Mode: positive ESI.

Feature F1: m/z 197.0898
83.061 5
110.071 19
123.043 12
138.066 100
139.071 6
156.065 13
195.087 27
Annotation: Likely Theanine, CCNC(=O)CCC(N)C(=O)O (C7H14N2O3, [M+Na]+). This ion alone may not settle the call. (p = 0.81). tR 0.4 min.
Peak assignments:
  83.061 C4H7N2+
  123.043 C5H8NaO2+ (C2H6N2O lost)
  156.065 C7H10NO3+ (H4NNa lost)

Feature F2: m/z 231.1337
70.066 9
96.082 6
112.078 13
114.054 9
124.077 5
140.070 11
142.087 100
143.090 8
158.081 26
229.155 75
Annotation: Tentative composition C10H19N2O4+. (p = 0.89). tR 0.4 min.
Peak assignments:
  96.082 C6H10N+
  114.054 C5H8NO2+
  140.070 C7H10NO2+ (C3H9NO2 lost)
  142.087 C7H12NO2+ (C3H7NO2 lost)
  158.081 C7H12NO3+ (C3H7NO lost)

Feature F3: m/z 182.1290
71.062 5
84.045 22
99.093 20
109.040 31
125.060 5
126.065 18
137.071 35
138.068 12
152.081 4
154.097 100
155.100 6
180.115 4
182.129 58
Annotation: Tentatively 2-(diethylamino)-4-methyl-1H-pyrimidin-6-one, CCN(CC)c1nc(C)cc(=O)[nH]1 (C9H15N3O, [M+H]+). (p = 0.50). tR 0.9 min.
Structure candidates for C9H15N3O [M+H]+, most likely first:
  2-(diethylamino)-4-methyl-1H-pyrimidin-6-one, CCN(CC)c1nc(C)cc(=O)[nH]1: 50%
  none of these: 50%
Peak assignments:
  84.045 C4H6NO+ (C5H10N2 lost)
  109.040 C5H5N2O+ (C4H11N lost)
  126.065 C5H8N3O+ (C4H8 lost)
  137.071 C7H9N2O+ (C2H7N lost)
  152.081 C7H10N3O+ (C2H6 lost)
  154.097 C7H12N3O+ (C2H4 lost)
  182.129 C9H16N3O+ (precursor)

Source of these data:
Source given for the study: food metagenome
Acquired on: maXis
Preparation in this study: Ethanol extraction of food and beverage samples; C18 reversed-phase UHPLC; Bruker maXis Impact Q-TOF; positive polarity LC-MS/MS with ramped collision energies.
Material: food and beverage
Method: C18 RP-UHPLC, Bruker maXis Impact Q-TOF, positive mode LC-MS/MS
Extract: ethanol
Project: Global Foodomics dataset 3500
Tags: food
